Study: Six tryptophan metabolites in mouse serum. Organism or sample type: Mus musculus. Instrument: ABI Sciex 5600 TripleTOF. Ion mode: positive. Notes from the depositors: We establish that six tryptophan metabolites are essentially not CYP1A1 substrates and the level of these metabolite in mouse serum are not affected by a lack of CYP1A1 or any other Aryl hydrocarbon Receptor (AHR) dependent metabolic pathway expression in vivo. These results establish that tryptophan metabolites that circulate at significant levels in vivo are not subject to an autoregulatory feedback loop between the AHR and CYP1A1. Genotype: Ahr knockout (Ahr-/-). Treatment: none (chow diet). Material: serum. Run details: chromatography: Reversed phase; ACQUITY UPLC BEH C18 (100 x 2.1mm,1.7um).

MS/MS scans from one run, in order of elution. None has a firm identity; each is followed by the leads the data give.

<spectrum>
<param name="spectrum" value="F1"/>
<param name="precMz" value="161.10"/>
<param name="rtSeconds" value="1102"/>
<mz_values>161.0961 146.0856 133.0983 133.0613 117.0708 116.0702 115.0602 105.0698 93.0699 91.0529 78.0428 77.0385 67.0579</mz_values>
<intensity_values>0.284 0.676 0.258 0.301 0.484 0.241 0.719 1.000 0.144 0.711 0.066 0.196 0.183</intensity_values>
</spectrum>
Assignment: No annotation.

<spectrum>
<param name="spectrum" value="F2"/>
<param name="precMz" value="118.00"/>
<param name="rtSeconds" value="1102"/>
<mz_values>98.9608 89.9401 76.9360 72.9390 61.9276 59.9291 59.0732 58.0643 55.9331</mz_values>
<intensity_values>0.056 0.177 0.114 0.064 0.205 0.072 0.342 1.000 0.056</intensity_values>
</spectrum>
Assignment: Reads as inorganic or metal-containing ion. A better scan would help confirm this.

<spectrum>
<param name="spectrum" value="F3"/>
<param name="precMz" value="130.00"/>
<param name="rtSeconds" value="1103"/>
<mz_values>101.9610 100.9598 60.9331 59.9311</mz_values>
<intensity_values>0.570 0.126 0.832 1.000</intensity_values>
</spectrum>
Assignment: Reads as inorganic or metal-containing ion. A better scan would help confirm this.

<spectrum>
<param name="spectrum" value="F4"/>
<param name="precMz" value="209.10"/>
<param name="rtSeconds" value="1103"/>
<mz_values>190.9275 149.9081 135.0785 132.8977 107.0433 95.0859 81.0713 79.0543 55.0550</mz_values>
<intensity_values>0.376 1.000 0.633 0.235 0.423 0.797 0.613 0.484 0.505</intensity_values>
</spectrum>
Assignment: Reads as inorganic or metal-containing ion. A better scan would help confirm this.

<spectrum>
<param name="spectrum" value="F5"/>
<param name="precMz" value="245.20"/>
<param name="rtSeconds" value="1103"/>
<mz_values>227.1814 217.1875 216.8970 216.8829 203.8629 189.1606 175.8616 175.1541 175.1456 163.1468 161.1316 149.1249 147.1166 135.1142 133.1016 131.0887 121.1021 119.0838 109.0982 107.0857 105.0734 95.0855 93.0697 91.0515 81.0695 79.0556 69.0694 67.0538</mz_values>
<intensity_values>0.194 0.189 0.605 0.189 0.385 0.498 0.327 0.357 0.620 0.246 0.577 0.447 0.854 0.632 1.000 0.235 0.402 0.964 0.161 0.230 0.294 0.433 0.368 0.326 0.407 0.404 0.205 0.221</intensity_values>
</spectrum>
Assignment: Reads as inorganic or metal-containing ion. A better scan would help confirm this.

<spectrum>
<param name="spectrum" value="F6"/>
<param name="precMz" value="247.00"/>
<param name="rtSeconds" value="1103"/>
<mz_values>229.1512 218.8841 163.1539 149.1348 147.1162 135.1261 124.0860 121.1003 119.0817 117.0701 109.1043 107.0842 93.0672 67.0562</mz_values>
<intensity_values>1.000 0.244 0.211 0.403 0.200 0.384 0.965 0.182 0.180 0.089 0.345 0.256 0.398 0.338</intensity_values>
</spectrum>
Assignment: Reads as inorganic or metal-containing ion. A better scan would help confirm this.

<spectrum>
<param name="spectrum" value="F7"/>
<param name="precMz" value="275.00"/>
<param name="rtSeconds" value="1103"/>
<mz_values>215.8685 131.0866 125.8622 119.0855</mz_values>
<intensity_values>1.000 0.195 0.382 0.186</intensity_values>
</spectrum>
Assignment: Reads as inorganic or metal-containing ion. A better scan would help confirm this.

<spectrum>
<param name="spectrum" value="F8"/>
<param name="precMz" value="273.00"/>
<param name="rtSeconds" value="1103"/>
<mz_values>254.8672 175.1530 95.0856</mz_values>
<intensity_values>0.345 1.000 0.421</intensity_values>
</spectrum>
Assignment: Reads as inorganic or metal-containing ion. A better scan would help confirm this.
